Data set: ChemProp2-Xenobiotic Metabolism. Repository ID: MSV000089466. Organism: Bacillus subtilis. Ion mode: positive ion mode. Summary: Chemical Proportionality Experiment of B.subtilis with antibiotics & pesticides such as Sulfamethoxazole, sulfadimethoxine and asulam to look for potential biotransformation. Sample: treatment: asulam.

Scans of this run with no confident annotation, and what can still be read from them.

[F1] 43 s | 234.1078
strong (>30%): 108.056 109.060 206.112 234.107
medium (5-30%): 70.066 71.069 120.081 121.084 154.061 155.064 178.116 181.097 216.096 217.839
Small ions: 120.081 C8H10N+, 108.056 C5H6N3+, 70.066 C4H8N+. Commonly read as 70.066 (proline immonium), though other structures fit.

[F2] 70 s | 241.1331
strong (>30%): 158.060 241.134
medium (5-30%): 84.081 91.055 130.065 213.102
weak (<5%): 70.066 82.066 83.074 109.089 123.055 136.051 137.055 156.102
Likely formula C15H16N2O ([M+H]+, ion C15H17N2O+).
Peaks: 84.081 = C5H10N+ (loss of C10H7NO); 91.055 = C7H7+ (loss of C8H10N2O); 130.065 = C9H8N+ (loss of C6H9NO); 158.060 = C10H8NO+ (loss of C5H9N); 213.102 = C13H13N2O+ (loss of C2H4); 241.134 = precursor

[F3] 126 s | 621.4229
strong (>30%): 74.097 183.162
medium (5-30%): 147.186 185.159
Small ions: 74.097 C4H12N+. Candidate ion formulas, none certain: C33H57N4O7+, score 0.12.

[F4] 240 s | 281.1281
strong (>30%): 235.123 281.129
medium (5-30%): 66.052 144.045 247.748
Ion formula C17H17N2O2+; adduct and structure open. A better scan would help confirm this.
Peaks: 144.045 = C9H6NO+ (loss of C8H11NO); 235.123 = C16H15N2+ (loss of CH2O2); 281.129 = precursor

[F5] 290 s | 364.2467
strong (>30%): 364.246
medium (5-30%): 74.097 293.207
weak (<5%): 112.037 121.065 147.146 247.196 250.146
Ion formula probably C19H35NNaO4+. A better scan would help confirm this.
